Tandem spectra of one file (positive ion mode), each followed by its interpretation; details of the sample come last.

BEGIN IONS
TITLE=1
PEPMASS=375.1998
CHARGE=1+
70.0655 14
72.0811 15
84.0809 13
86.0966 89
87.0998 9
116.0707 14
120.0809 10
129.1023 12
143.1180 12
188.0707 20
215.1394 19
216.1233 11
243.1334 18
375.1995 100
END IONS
Small ions: 120.0809 C8H10N+, 116.0707 C5H10NO2+, 86.0966 C5H12N+, 84.0809 C5H10N+, 72.0811 C4H10N+, 70.0655 C4H8N+. Commonly read as 86.0966 (leucine or isoleucine immonium), 70.0655 (proline immonium), though other structures fit. Eluted at 170 s.

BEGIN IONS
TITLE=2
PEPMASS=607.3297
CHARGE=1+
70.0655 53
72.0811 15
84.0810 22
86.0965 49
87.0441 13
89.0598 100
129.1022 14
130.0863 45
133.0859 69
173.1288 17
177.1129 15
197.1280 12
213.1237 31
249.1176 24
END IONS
Small ions: 89.0598 C4H9O2+, 87.0441 C4H7O2+, 86.0965 C5H12N+, 84.0810 C5H10N+, 72.0811 C4H10N+, 70.0655 C4H8N+. Commonly read as 89.0598 (polyethylene glycol unit), 86.0965 (leucine or isoleucine immonium), 84.0810 (lysine or pipecolate immonium), though other structures fit. Eluted at 165 s.

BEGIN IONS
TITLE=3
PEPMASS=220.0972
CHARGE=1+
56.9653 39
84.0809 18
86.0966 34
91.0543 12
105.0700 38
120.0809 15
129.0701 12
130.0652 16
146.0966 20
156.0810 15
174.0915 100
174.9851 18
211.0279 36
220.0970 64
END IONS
Tentative composition C12H14NO3+. Eluted at 169 s.
Assigned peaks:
84.0809 = C5H10N+
91.0543 = C7H7+
105.0700 = C8H9+
120.0809 = C8H10N+
129.0701 = C10H9+ (C2H5NO3 lost)
130.0652 = C9H8N+ (C3H6O3 lost)
146.0966 = C10H12N+ (C2H2O3 lost)
156.0810 = C11H10N+ (CH2O2 + H2O lost)
174.0915 = C11H12NO+ (CH2O2 lost)
220.0970 = C12H14NO3+ precursor

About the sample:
Organism or sample type: Homo sapiens
Acquired on: Q Exactive
Study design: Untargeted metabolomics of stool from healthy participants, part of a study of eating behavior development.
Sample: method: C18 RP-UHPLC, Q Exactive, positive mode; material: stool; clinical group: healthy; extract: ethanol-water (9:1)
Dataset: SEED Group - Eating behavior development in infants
